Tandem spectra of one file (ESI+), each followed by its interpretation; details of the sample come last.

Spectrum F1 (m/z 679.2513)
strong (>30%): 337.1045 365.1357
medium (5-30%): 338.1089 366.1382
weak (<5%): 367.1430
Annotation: Ranked ion formulas (unconfirmed): C26H44N2NaO17+ 0.11. Eluted at 10.2 min.

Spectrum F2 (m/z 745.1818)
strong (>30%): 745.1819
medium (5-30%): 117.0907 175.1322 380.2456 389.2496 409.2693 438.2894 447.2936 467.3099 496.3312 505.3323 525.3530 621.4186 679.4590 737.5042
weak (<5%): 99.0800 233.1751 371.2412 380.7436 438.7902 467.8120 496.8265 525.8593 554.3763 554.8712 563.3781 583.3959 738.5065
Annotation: Small ions: 117.0907 C6H13O2+, 99.0800 C6H11O+. Eluted at 10.2 min.

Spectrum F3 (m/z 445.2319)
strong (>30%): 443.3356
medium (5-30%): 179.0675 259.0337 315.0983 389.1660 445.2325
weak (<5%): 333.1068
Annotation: Best ion formula, uncertain: C20H39NaO7P+. Another ion of the same compound would help confirm this. Much of the strong signal is not assigned to this ion. Eluted at 10.1 min.

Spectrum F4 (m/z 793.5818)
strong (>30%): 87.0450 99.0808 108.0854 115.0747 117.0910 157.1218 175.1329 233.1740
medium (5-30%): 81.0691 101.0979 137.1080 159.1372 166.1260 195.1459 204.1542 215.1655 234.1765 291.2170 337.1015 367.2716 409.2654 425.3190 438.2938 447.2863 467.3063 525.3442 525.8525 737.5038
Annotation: Small ions: 157.1218 C9H17O2+, 117.0910 C6H13O2+, 99.0808 C6H11O+, 81.0691 C6H9+. Eluted at 9.8 min.

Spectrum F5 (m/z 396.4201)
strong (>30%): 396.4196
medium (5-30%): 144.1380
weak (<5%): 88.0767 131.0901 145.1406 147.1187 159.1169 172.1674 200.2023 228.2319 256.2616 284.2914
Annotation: Ion formula C26H54NO+; adduct and structure open. A better scan would help confirm this. Eluted at 10.3 min.

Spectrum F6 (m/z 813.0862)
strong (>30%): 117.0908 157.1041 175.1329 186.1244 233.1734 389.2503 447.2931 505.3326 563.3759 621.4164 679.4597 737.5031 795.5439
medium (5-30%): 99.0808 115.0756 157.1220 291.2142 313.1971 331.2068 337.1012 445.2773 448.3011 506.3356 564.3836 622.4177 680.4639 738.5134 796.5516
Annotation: Small ions: 157.1220 C9H17O2+, 117.0908 C6H13O2+, 115.0756 C6H11O2+, 99.0808 C6H11O+. Eluted at 9.8 min.

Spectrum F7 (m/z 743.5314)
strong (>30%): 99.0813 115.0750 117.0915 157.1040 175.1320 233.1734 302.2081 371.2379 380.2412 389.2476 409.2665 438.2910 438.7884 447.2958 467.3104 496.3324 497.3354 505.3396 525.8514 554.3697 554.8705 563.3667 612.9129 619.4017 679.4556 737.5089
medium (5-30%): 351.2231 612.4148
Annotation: Small ions: 115.0750 C6H11O2+. Eluted at 9.9 min.

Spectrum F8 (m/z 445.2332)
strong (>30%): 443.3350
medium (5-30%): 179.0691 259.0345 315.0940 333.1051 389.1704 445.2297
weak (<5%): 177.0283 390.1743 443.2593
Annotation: Best ion formula, uncertain: C20H39NaO7P+. Much of the strong signal is not assigned to this ion. Eluted at 10.1 min.

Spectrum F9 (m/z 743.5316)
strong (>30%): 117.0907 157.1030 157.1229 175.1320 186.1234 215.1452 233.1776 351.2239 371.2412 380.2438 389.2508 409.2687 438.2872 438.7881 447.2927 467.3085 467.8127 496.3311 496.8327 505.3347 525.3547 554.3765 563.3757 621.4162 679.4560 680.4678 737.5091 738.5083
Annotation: Small ions: 117.0907 C6H13O2+. Eluted at 10.1 min.

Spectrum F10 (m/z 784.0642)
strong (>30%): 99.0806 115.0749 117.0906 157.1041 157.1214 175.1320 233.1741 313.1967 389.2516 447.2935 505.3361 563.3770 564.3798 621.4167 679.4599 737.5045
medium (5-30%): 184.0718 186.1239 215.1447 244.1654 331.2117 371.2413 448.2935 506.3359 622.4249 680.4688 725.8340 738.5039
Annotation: Small ions: 117.0906 C6H13O2+, 115.0749 C6H11O2+, 99.0806 C6H11O+. Eluted at 9.6 min.

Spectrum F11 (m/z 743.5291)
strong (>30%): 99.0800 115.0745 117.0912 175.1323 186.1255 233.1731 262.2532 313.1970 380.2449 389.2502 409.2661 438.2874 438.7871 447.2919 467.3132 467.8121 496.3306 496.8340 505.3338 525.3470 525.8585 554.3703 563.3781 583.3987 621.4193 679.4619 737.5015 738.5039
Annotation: Small ions: 117.0912 C6H13O2+, 99.0800 C6H11O+. Eluted at 10.1 min.

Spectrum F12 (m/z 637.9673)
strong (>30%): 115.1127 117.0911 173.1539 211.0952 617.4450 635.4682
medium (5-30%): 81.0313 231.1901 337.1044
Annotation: Small ions: 173.1539 C10H21O2+, 117.0911 C6H13O2+. Eluted at 9.9 min.

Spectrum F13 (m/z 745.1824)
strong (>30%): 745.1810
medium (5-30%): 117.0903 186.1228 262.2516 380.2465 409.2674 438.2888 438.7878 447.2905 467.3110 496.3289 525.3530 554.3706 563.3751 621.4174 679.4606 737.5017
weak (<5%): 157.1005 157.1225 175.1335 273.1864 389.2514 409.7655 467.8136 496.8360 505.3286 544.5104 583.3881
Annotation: Small ions: 157.1225 C9H17O2+, 157.1005 C12H13+. Eluted at 10.0 min.

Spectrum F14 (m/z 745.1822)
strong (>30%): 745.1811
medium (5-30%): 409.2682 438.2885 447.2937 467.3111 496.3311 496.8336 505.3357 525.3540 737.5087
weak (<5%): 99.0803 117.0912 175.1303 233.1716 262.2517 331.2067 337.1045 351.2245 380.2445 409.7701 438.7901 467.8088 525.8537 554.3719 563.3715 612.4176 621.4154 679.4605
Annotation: Small ions: 117.0912 C6H13O2+, 99.0803 C6H11O+. Eluted at 9.9 min.

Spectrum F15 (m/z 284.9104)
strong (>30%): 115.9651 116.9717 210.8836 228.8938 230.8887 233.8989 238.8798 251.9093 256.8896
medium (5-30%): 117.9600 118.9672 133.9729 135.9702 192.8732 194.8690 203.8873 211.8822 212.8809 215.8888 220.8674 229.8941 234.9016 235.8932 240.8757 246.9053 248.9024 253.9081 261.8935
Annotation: Reads as inorganic or metal-containing ion. Eluted at 10.3 min.

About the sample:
Source: Homo sapiens
Acquired on: maXis
Preparation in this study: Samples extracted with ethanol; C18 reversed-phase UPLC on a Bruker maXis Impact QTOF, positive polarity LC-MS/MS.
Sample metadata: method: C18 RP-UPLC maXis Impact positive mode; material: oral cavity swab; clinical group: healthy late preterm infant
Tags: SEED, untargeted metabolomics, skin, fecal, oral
